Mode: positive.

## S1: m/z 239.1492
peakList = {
    84.960: 53,
    89.060: (100, "C4H9O2+ (piece *CCOCCO)"),
    90.976: 5,
    102.970: 6,
    133.086: (48, "C6H13O3+ (piece *CCOCCOCCO)"),
    163.076: 5,
    188.956: 5,
    198.001: 8,
    198.985: 7,
    206.966: 7,
    216.011: 7,
    216.950: 37,
    222.112: 5,
    230.931: 6,
    234.962: 45,
    239.150: (7, "C10H23O6+ (precursor)")
}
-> [M+H]+ of C10H22O6, probably pentaethylene glycol, OCCOCCOCCOCCOCCO. Class: Organooxygen compounds. Eluted at 1.2 min.
Chance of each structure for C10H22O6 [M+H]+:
pentaethylene glycol, OCCOCCOCCOCCOCCO (0.85)
something else (0.15)

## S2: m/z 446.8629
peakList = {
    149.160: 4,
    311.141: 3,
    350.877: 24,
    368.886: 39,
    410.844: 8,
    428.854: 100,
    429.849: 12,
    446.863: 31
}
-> Reads as inorganic or metal-containing ion. Eluted at 1.2 min.

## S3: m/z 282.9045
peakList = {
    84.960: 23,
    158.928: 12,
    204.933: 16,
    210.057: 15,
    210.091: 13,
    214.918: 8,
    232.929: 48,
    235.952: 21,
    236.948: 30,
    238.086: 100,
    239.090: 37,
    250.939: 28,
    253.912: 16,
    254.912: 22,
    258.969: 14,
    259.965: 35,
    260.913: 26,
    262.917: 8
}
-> Reads as inorganic or metal-containing ion. Eluted at 1.2 min.

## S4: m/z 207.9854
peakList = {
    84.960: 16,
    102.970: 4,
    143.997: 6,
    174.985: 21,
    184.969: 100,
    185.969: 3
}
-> Reads as inorganic or metal-containing ion. Eluted at 1.2 min.

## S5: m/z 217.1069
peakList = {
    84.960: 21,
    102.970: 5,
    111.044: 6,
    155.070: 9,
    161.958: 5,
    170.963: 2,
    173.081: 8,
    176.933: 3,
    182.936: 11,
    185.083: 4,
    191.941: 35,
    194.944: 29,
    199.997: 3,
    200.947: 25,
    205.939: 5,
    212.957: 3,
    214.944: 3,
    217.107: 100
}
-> Reads as inorganic or metal-containing ion. A better scan would help confirm this. Eluted at 1.3 min.

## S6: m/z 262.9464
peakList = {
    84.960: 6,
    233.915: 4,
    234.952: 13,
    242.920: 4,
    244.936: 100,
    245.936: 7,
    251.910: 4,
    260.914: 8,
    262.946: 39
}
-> Reads as inorganic or metal-containing ion. Eluted at 1.3 min.

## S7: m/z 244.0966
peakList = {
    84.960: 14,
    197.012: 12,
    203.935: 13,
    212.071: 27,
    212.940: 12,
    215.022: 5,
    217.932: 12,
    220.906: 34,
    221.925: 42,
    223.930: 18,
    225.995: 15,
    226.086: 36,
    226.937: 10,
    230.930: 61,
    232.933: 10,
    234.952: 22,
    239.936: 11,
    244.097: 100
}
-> Ion formula probably C14H14NO3+. Some main peaks are unassigned, so the spectrum may be mixed. Eluted at 1.3 min.

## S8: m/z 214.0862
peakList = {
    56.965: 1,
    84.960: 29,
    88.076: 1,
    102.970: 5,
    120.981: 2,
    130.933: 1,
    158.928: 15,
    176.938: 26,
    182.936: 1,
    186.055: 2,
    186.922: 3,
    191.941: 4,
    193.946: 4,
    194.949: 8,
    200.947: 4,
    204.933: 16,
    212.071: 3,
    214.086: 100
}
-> Ion formula probably C13H12NO2+. This ion alone may not settle the call. Eluted at 1.3 min.

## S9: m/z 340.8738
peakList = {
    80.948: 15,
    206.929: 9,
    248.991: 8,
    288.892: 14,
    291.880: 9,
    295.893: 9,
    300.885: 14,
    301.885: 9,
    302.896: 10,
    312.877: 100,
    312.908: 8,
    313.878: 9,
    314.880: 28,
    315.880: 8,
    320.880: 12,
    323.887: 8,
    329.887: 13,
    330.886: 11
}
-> Reads as inorganic or metal-containing ion. Eluted at 1.3 min.

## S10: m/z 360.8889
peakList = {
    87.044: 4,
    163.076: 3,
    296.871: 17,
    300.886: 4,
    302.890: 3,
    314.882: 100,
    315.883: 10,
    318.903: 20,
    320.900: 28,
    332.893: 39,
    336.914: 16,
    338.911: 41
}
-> Reads as inorganic or metal-containing ion. Eluted at 1.3 min.

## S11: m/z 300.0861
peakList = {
    84.960: 4,
    210.055: (12, "C13H8NO2+ loss of C3H6O3"),
    210.092: (7, "C14H12NO+ loss of C2H2O4"),
    212.107: (28, "C14H14NO+ loss of C2O4"),
    230.930: 28,
    232.929: 6,
    238.086: (70, "C15H12NO2+ loss of CH2O3"),
    248.940: 78,
    249.940: 7,
    250.939: 5,
    256.097: (16, "C15H14NO3+ loss of CO2"),
    258.926: 10,
    266.951: 11,
    276.936: 6,
    282.076: (100, "C16H12NO4+ loss of H2O"),
    283.080: 7,
    288.892: 6,
    300.086: (71, "C16H14NO5+ (precursor)")
}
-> Ion C16H14NO5+, likely [M+H]+ of C16H13NO5; structure open. Eluted at 1.3 min.

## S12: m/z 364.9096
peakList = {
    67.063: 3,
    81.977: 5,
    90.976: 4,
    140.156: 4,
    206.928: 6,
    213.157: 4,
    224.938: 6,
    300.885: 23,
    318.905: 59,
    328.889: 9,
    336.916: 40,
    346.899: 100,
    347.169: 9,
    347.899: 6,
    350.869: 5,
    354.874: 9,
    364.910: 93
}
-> Reads as inorganic or metal-containing ion. Eluted at 1.3 min.

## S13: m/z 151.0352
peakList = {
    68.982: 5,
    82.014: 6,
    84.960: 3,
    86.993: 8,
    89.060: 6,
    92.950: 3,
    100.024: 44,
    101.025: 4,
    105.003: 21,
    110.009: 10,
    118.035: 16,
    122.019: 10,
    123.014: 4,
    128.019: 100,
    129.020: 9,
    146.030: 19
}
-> Probably not a sample metabolite as such: magnesium adduct ion, MgC5H7N2O2+. A better scan would help confirm this. Eluted at 1.3 min.

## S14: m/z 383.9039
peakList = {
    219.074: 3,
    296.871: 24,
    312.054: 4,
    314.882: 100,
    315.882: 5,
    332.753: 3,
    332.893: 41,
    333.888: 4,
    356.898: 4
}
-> Reads as inorganic or metal-containing ion. Eluted at 1.4 min.

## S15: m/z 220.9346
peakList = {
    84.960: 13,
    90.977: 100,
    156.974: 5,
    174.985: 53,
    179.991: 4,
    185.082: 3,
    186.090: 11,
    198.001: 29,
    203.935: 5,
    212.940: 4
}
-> Reads as inorganic or metal-containing ion. Eluted at 1.4 min.

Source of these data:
Acquired on: Q Exactive
Study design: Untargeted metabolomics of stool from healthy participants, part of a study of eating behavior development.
Method: C18 RP-UHPLC, Q Exactive, positive mode
Run type: standard
Study: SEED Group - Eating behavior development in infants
